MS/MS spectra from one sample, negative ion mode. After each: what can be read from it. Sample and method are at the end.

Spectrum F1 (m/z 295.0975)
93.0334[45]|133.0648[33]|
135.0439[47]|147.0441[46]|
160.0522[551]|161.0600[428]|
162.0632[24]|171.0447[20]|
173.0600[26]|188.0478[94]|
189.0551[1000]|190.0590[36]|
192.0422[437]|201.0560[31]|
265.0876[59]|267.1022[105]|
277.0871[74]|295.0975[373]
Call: The ion is C18H15O4-. Energy setting: 27.5.

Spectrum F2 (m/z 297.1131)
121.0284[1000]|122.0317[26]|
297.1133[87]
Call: The ion is C18H17O4-. Energy setting: 27.5.

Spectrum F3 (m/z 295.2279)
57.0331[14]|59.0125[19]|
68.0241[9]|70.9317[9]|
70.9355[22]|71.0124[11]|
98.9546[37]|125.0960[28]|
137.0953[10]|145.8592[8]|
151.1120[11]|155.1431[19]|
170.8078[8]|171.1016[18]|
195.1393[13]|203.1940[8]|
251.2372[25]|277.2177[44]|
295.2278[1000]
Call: The ion is C18H31O3-. Energy setting: 27.5.

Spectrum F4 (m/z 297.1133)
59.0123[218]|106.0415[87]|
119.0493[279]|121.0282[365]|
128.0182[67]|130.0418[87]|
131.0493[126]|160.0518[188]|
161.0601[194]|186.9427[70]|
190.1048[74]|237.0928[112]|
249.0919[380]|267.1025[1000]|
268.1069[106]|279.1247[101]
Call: The ion is C18H17O4-. Energy setting: 27.5.

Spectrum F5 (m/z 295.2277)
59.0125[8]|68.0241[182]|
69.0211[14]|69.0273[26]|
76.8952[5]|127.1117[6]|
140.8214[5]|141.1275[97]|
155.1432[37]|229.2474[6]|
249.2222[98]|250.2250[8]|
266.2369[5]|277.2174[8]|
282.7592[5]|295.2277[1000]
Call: The ion is C18H31O3-. Energy setting: 27.5.

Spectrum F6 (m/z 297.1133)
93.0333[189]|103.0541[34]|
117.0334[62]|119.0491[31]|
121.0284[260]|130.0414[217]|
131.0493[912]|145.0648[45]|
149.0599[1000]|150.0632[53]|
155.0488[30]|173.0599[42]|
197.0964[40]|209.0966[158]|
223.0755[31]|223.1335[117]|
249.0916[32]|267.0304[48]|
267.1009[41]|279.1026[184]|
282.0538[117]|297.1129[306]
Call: The ion is C18H17O4-. Energy setting: 27.5.

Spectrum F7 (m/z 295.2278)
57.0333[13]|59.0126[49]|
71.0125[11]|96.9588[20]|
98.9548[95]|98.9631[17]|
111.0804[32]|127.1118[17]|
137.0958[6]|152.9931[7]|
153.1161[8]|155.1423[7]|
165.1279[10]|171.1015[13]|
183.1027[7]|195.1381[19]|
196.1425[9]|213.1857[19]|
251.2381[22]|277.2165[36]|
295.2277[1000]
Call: The ion is C18H31O3-. Energy setting: 27.5.

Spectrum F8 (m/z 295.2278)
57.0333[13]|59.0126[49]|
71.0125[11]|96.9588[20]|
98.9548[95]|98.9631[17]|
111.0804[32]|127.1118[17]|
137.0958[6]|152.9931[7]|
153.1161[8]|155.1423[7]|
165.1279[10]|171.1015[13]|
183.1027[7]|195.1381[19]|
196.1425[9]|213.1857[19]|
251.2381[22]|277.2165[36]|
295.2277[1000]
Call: The ion is C18H31O3-. Energy setting: 27.5.

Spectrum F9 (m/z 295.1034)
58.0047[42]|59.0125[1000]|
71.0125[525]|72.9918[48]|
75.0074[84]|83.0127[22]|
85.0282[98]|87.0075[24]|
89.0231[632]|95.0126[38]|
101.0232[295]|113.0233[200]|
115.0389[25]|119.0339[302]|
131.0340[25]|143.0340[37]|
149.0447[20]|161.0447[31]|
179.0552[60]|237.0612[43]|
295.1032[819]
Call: Tentative composition C11H19O9-. This spectrum alone may not be enough to confirm it. Energy setting: 27.5.

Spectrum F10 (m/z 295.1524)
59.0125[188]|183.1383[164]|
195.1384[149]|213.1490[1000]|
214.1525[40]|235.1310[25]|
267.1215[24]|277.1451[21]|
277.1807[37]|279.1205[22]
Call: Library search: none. No formula scored well. Energy setting: 27.5.

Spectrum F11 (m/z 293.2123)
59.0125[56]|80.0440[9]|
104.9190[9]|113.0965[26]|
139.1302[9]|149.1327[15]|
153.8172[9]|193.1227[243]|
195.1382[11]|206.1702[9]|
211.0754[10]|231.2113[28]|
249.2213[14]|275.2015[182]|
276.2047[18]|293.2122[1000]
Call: Tentative composition C18H29O3-. This spectrum alone may not be enough to confirm it. Energy setting: 27.5.

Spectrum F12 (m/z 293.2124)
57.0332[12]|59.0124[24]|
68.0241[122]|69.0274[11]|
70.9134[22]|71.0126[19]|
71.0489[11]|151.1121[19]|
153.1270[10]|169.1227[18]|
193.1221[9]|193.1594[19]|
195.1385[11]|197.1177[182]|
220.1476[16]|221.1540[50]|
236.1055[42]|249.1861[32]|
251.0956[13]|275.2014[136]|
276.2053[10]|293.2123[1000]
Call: The ion is C18H29O3-. Energy setting: 27.5.

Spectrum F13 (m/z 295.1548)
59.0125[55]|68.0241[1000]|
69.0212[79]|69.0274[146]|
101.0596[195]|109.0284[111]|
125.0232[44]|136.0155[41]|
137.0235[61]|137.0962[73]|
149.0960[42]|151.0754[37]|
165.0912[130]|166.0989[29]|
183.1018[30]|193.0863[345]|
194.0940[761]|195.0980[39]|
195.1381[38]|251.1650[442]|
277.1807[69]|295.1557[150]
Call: Tentative composition C16H23O5-. Energy setting: 27.5.

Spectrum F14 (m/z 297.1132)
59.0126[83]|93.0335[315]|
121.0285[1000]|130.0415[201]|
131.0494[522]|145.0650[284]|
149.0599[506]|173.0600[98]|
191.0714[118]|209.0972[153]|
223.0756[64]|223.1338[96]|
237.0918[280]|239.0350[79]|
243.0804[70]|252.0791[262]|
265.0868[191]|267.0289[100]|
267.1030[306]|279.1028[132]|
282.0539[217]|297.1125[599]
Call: The ion is C18H17O4-. Energy setting: 27.5.

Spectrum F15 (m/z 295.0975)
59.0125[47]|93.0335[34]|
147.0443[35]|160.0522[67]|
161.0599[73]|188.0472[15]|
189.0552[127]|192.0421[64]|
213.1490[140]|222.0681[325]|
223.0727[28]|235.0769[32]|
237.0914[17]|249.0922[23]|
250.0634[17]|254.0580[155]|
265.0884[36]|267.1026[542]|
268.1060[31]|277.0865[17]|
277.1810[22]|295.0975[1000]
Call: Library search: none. Candidate ion formulas, none certain: C13H16ClN4O2-, score 0.10. Mass differences fit CO to 267.1026. Energy setting: 27.5.

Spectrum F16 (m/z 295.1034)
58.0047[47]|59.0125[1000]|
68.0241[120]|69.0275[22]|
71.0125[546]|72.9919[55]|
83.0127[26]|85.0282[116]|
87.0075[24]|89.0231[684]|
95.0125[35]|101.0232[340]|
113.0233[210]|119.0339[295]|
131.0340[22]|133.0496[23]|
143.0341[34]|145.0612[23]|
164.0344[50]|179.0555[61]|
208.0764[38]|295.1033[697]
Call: Tentative composition C11H19O9-. This spectrum alone may not be enough to confirm it. Energy setting: 27.5.

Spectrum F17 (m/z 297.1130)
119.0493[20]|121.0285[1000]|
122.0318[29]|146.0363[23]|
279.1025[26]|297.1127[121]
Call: The ion is C18H17O4-. Energy setting: 27.5.

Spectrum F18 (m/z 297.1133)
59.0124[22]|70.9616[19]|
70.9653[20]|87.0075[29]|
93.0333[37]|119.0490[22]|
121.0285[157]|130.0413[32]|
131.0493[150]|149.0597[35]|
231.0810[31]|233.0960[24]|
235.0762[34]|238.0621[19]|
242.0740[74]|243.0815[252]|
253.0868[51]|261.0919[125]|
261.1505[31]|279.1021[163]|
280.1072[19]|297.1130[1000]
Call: The ion is C18H17O4-. Energy setting: 27.5.

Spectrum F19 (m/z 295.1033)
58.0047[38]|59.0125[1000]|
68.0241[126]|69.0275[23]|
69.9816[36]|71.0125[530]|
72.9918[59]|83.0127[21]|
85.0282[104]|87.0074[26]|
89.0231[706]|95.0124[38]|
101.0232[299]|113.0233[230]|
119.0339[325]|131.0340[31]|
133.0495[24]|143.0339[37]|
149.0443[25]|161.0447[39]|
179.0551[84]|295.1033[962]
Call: Tentative composition C11H19O9-. This spectrum alone may not be enough to confirm it. Energy setting: 27.5.

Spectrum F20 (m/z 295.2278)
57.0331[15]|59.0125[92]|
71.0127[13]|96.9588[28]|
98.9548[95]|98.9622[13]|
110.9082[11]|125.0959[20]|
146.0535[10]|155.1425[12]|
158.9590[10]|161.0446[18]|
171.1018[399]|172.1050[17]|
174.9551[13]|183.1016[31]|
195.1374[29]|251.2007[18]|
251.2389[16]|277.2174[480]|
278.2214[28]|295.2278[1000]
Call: Tentative composition C18H31O3-. This spectrum alone may not be enough to confirm it. Energy setting: 27.5.

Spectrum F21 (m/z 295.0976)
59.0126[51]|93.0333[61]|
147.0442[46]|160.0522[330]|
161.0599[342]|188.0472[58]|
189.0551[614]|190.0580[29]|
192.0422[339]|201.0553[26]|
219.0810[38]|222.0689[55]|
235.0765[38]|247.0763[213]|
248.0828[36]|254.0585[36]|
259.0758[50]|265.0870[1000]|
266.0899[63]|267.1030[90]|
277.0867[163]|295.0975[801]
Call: The ion is C18H15O4-. Energy setting: 27.5.

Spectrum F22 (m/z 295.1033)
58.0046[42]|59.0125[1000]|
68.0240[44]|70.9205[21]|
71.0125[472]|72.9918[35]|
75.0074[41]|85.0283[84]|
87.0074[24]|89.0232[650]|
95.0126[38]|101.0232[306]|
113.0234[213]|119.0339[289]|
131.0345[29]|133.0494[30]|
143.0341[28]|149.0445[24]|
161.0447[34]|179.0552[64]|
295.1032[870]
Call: Tentative composition C11H19O9-. This spectrum alone may not be enough to confirm it. Energy setting: 27.5.

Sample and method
Species named by the depositors: Cucurbita moschata
MS platform: Q Exactive
Study: Reference metabolome of Cucurbita moschata, several tissues, redundant spectra removed
